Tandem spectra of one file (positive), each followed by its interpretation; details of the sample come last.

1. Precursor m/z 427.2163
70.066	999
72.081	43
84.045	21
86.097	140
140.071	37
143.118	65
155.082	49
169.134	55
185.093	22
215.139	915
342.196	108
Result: Tentative composition C17H32N4NaO7+. Another ion of the same compound would help confirm this. Estimated probability 0.55. RT 268 s.
Peaks: 70.066 C4H8N+ | 72.081 C4H10N+ | 86.097 C5H12N+ | 143.118 C7H15N2O+ | 155.082 C7H11N2O2+ | 169.134 C9H17N2O+ | 215.139 C10H19N2O3+

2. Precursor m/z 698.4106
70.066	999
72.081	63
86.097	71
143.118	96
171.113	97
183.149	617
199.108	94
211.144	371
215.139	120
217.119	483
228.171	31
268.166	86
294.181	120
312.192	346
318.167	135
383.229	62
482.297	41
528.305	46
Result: C32H56N7O10+; most likely C32H55N7O10 as [M+H]+. No structure assigned. Estimated probability 0.84. RT 269 s.
Peaks: 70.066 C4H8N+ | 72.081 C4H10N+ | 86.097 C5H12N+ | 143.118 C7H15N2O+ | 171.113 C8H15N2O2+ | 183.149 C10H19N2O+ | 199.108 C9H15N2O3+ | 211.144 C11H19N2O2+ | 215.139 C10H19N2O3+ | 217.119 C9H17N2O4+ | 268.166 C13H22N3O3+ | 294.181 C15H24N3O3+ | 312.192 C15H26N3O4+

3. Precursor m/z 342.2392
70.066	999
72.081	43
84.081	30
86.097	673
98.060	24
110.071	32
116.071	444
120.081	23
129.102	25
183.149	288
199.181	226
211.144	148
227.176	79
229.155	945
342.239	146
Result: C17H32N3O4+; most likely C17H31N3O4 as [M+H]+. No structure assigned. Class: Carboxylic acids and derivatives. Estimated probability 1.00. RT 268 s.
Peaks: 70.066 C4H8N+ | 72.081 C4H10N+ | 86.097 C5H12N+ | 116.071 C5H10NO2+ | 183.149 C10H19N2O+ (loss of C7H13NO3) | 199.181 C11H23N2O+ (loss of C6H9NO3) | 211.144 C11H19N2O2+ (loss of C6H13NO2) | 227.176 C12H23N2O2+ (loss of C5H9NO2) | 229.155 C11H21N2O3+ (loss of C6H11NO) | 342.239 C17H32N3O4+ precursor
Candidates for C17H31N3O4 [M+H]+, with the chance of each: diprotin A, CCC(C)C(N)C(=O)N1CCCC1C(=O)NC(C(=O)O)C(C)CC, p=13% | Ile-Leu-Pro, CCC(C)C(N)C(=O)NC(CC(C)C)C(=O)N1CCCC1C(=O)O, p=5% | Ile-Ile-Pro, CCC(C)C(N)C(=O)NC(C(=O)N1CCCC1C(=O)O)C(C)CC, p=4% | something else, p=78%

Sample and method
Source given for the study: 818|Bacteroides thetaiotaomicron
Instrument: Q Exactive
Sample metadata: extract: C18 SPE, methanol-water (1:1); medium: PSB; treatment: Tomato extract; method: C18 reverse phase, positive mode, Q Exactive; time: 72 h
Dataset: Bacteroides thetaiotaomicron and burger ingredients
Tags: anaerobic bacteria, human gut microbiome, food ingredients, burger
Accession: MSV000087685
